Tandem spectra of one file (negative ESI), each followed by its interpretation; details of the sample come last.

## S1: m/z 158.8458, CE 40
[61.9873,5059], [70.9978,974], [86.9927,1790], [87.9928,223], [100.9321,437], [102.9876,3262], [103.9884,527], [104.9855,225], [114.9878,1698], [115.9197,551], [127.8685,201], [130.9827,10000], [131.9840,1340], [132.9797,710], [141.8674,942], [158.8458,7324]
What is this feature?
Reads as inorganic or metal-containing ion. This scan alone may not settle the call. (p = 0.78) The spectrum may be mixed. tR 351 s.

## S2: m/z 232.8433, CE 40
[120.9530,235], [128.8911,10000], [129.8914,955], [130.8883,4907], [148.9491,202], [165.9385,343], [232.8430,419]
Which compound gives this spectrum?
Reads as inorganic or metal-containing ion. (p = 0.80). tR 351 s.

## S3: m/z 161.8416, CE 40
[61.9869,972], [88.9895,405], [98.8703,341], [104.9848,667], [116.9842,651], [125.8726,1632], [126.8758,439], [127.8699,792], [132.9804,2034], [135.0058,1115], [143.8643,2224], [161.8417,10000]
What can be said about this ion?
Reads as inorganic or metal-containing ion. (p = 0.80). tR 351 s.

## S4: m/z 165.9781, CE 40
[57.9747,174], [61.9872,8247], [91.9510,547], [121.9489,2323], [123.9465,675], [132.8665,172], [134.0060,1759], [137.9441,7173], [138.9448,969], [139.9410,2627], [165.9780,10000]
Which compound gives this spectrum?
Reads as inorganic or metal-containing ion. (p = 0.80) The spectrum may be mixed. tR 350 s.

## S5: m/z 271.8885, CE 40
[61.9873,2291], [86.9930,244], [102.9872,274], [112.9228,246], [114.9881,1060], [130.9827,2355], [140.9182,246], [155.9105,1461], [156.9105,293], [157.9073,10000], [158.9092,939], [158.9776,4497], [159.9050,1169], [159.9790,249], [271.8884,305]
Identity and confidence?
Reads as inorganic or metal-containing ion. (p = 0.80). tR 349 s.

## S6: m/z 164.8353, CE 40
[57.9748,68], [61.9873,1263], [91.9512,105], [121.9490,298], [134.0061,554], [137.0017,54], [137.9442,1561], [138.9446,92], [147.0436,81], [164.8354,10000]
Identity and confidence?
Reads as inorganic or metal-containing ion. (p = 0.80). tR 352 s.

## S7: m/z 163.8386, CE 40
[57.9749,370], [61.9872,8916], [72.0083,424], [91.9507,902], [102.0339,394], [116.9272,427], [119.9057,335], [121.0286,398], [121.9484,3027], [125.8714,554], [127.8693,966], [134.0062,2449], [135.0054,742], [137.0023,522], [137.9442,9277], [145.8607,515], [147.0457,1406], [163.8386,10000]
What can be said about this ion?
Reads as inorganic or metal-containing ion. (p = 0.80). tR 352 s.

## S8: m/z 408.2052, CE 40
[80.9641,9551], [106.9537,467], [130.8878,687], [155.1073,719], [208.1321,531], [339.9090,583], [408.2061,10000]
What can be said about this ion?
Tentative formulas, best first: C18H34NO7S- (score 0.41, explains 55%). tR 350 s.

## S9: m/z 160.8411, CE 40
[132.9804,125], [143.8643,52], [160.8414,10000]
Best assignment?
Reads as inorganic or metal-containing ion. This scan alone may not settle the call. (p = 0.78). tR 350 s.

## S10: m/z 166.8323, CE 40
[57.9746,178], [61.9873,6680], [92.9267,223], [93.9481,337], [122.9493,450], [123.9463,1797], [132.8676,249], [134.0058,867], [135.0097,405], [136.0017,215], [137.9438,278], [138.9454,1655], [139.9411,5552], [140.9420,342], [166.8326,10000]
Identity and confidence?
Reads as inorganic or metal-containing ion. (p = 0.80). tR 352 s.

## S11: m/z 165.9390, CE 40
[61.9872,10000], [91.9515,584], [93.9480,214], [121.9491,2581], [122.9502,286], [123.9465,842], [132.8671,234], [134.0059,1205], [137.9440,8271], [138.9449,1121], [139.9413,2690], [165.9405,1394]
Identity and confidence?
Reads as inorganic or metal-containing ion. (p = 0.80). tR 350 s.

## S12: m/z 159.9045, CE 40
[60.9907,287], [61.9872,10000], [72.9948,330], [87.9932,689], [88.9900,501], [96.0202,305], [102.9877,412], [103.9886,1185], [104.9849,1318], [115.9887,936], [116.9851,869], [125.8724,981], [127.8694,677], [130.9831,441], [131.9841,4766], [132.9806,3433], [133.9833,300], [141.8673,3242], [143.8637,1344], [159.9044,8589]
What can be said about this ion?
Reads as inorganic or metal-containing ion. (p = 0.80). tR 350 s.

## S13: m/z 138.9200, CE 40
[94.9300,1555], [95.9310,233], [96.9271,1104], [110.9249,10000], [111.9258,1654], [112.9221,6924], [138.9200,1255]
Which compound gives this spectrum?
Reads as inorganic or metal-containing ion. (p = 0.80). tR 351 s.

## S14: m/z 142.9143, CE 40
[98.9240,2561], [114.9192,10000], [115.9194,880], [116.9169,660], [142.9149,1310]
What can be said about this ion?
Reads as inorganic or metal-containing ion. (p = 0.80). tR 352 s.

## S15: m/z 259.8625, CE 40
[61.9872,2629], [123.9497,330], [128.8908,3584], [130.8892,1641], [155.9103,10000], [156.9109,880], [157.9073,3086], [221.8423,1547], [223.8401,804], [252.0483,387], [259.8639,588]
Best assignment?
Reads as inorganic or metal-containing ion. (p = 0.80). tR 351 s.

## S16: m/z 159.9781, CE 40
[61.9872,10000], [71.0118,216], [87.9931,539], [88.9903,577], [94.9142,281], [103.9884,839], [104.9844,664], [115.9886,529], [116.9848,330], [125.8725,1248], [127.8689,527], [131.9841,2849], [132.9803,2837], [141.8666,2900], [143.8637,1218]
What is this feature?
Reads as inorganic or metal-containing ion. (p = 0.80) The spectrum may be mixed. tR 351 s.

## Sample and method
Sample origin: Homo sapiens
Instrument: Thermo Q Exactive HF-X Orbitrap
Sample: method: negative ion mode; material: gastric cancer cells; genotype: non-targeting control shRNA; strain: SNU-668 Erastin-resistant; sample source: NC2; chromatography: Reversed phase; ACQUITY UPLC HSS T3 (100 x 2.1 mm, 1.8 µm)
Data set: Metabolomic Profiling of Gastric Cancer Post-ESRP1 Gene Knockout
